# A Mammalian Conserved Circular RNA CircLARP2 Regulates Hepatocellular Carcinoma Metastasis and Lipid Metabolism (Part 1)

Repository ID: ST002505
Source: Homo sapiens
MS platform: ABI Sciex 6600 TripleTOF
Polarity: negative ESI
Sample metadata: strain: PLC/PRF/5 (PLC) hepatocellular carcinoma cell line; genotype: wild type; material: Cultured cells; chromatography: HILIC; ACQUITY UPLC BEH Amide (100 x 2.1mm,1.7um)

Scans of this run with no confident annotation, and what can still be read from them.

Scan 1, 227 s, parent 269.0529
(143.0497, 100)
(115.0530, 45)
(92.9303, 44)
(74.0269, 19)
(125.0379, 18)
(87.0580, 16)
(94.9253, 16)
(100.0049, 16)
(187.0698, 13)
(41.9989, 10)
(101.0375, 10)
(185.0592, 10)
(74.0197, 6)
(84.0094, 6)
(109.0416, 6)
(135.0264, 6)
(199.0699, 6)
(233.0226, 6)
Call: Composition C8H14ClN2O6-; not identified further. This scan alone may not settle the call.

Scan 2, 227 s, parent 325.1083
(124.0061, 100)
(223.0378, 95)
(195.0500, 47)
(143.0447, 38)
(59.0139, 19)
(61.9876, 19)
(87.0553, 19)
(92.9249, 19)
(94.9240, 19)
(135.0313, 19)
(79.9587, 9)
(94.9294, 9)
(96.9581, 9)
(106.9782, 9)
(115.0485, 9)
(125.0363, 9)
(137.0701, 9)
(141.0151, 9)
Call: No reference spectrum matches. No confident formula. Fragments with one fitting formula: 87.0553 C3H7N2O-, 59.0139 C2H3O2-.

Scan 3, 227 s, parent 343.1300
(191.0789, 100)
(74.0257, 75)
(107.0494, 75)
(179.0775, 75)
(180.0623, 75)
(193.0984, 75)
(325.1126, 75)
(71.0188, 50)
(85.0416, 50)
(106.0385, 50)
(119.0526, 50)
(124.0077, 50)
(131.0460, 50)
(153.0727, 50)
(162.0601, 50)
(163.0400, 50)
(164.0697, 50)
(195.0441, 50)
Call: [M-H]- of C18H20N2O5; a weak lead is Tyr-Tyr, NC(Cc1ccc(O)cc1)C(=O)NC(Cc1ccc(O)cc1)C(=O)O or something close to it. Some main peaks are unassigned, so the spectrum may be mixed.
